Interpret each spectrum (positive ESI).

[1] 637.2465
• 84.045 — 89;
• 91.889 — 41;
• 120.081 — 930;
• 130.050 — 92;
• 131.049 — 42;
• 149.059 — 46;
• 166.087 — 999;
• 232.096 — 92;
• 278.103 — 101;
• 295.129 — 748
Low-mass fragments fit 166.087 C9H12NO2+, 130.050 C5H8NO3+, 120.081 C8H10N+, 84.045 C4H6NO+. Often a marker: 120.081 (phenylalanine immonium); isomers are possible. Formula: undetermined. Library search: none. Observed at 2.6 min.

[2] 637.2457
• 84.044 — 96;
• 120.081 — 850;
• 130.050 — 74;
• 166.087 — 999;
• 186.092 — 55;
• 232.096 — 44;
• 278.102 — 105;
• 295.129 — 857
Low-mass fragments fit 166.087 C9H12NO2+, 130.050 C5H8NO3+, 120.081 C8H10N+, 84.044 C4H6NO+. Often a marker: 120.081 (phenylalanine immonium); isomers are possible. Formula: undetermined. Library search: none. Observed at 2.4 min.

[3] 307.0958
• 84.045 — 383 "C4H6NO+";
• 88.039 — 550 "C3H6NO2+";
• 130.050 — 999 "C5H8NO3+";
• 154.050 — 65 "C7H8NO3+";
• 178.054 — 47 "C6H12NO3S+";
• 217.082 — 503 "C8H13N2O5+"
[M+H]+ of C11H18N2O6S; best candidate, uncertain: Glutamyl-S-(C3H5)-Cysteine sulfoxide, CC=C[S+]([O-])CC(NC(=O)CCC(N)C(=O)O)C(=O)O. Confidence 0.60. Observed at 2.5 min.
Candidates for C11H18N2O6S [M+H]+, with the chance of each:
Glutamyl-S-(C3H5)-Cysteine sulfoxide, CC=C[S+]([O-])CC(NC(=O)CCC(N)C(=O)O)C(=O)O (60%)
none of these (40%)

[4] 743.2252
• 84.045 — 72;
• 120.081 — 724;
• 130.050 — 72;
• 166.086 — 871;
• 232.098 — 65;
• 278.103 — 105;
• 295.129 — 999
Low-mass fragments fit 166.086 C9H12NO2+, 130.050 C5H8NO3+, 120.081 C8H10N+, 84.045 C4H6NO+. Often a marker: 120.081 (phenylalanine immonium); isomers are possible. Formula candidates: C26H45N2NaO19P+ (score 0.10, explains 100%). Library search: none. Observed at 2.5 min.

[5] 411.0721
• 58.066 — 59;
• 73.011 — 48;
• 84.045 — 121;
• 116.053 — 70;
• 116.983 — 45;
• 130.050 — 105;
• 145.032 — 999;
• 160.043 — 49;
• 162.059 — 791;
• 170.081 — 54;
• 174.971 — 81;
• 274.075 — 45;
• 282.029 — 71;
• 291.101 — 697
Low-mass fragments fit 170.081 C8H12NO3+, 130.050 C5H8NO3+, 84.045 C4H6NO+, 58.066 C3H8N+. Formula: undetermined. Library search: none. Observed at 2.4 min.

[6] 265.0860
• 69.034 — 887 "C4H5O+";
• 84.045 — 127 "C4H6NO+";
• 99.026 — 124 "C5H7S+";
• 112.039 — 150 "C5H6NO2+";
• 116.016 — 313 "C4H6NOS+";
• 119.016 — 752 "C4H7O2S+";
• 130.050 — 519 "C5H8NO3+";
• 144.011 — 832 "C5H6NO2S+";
• 144.048 — 391 "C6H10NOS+";
• 162.058 — 362 "C6H12NO2S+";
• 172.043 — 192 "C7H10NO2S+";
• 230.048 — 999 "C9H12NO4S+";
• 248.059 — 534 "C9H14NO5S+";
• 265.086 — 246 "precursor"
Likely CC(CSCC(N)C(=O)NCC(=O)O)C(=O)O or a close isomer (C9H16N2O5S, [M+H]+). Class: Carboxylic acids and derivatives. Confidence 0.77. Observed at 2.6 min.
Candidates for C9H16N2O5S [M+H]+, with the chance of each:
CC(CSCC(N)C(=O)NCC(=O)O)C(=O)O (77%)
none of these (23%)

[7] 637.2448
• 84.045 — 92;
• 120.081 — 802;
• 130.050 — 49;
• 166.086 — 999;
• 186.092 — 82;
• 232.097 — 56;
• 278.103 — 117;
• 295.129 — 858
Low-mass fragments fit 166.086 C9H12NO2+, 120.081 C8H10N+, 84.045 C4H6NO+. Often a marker: 120.081 (phenylalanine immonium); isomers are possible. Formula candidates: C26H41N2O16+ (score 0.14, explains 90%). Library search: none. Observed at 2.5 min.

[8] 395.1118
• 69.034 — 763 "C4H5O+";
• 84.045 — 73 "C4H6NO+";
• 112.040 — 121 "C5H6NO2+";
• 116.017 — 385 "C4H6NOS+";
• 119.017 — 115 "C4H7O2S+";
• 130.050 — 372 "C5H8NO3+";
• 144.011 — 847 "C5H6NO2S+";
• 162.023 — 86 "C5H8NO3S+";
• 230.049 — 999 "C9H12NO4S+";
• 248.059 — 517 "C9H14NO5S+";
• 274.076 — 79 "C11H16NO5S+";
• 292.085 — 148 "C11H18NO6S+";
• 349.049 — 106;
• 395.114 — 112 "precursor"
Tentative composition C14H23N2O9S+. Confidence 0.61. Observed at 2.5 min.

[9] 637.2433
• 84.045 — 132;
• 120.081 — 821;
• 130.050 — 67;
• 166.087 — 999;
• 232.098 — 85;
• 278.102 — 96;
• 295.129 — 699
Low-mass fragments fit 166.087 C9H12NO2+, 130.050 C5H8NO3+, 120.081 C8H10N+, 84.045 C4H6NO+. Often a marker: 120.081 (phenylalanine immonium); isomers are possible. Formula: undetermined. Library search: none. Observed at 2.6 min.

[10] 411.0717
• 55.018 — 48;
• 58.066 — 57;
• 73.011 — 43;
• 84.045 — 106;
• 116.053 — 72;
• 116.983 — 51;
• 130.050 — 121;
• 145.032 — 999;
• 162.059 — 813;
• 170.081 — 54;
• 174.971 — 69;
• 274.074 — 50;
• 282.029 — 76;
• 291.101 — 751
Low-mass fragments fit 170.081 C8H12NO3+, 130.050 C5H8NO3+, 84.045 C4H6NO+, 58.066 C3H8N+. Formula: undetermined. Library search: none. Observed at 2.5 min.

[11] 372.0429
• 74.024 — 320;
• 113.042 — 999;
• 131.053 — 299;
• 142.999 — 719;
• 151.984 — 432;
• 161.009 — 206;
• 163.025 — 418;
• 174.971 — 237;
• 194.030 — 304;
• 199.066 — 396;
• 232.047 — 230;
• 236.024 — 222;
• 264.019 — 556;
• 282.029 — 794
Low-mass fragments fit 74.024 C2H4NO2+. Formula: undetermined. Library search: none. Observed at 2.6 min.

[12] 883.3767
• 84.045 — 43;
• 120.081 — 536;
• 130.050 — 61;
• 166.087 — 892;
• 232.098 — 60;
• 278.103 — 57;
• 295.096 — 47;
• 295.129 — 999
Low-mass fragments fit 166.087 C9H12NO2+, 130.050 C5H8NO3+, 120.081 C8H10N+. Often a marker: 120.081 (phenylalanine immonium); isomers are possible. Formula: undetermined. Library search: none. Observed at 2.4 min.

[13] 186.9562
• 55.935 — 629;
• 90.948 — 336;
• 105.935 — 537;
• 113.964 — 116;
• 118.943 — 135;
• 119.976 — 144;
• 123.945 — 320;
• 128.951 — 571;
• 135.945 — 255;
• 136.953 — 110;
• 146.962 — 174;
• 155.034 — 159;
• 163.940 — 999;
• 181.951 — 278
Likely inorganic or metal-containing ion. Confidence 0.80. Observed at 2.6 min.

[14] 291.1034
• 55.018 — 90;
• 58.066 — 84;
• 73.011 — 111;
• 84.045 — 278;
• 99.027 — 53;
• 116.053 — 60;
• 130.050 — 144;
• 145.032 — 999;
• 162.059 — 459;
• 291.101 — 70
Low-mass fragments fit 84.045 C4H6NO+, 58.066 C3H8N+, 55.018 C3H3O+. Often a marker: 84.045 (glutamate or glutamine fragment); isomers are possible. Formula: undetermined. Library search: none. Observed at 2.5 min.

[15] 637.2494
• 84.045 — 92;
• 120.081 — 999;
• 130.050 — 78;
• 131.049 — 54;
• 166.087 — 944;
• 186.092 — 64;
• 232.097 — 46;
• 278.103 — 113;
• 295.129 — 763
Low-mass fragments fit 166.087 C9H12NO2+, 130.050 C5H8NO3+, 120.081 C8H10N+, 84.045 C4H6NO+. Often a marker: 120.081 (phenylalanine immonium); isomers are possible. Formula candidates: C30H38N4NaO10+ (score 0.16, explains 85%). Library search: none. Observed at 2.5 min.

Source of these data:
Mass spectrometer: Q Exactive
Sample metadata: method: reverse phase C18, positive ESI, Q Exactive; extract: methanol-water 1:1; material: Onions
Dataset: Burger ingredients common human diet
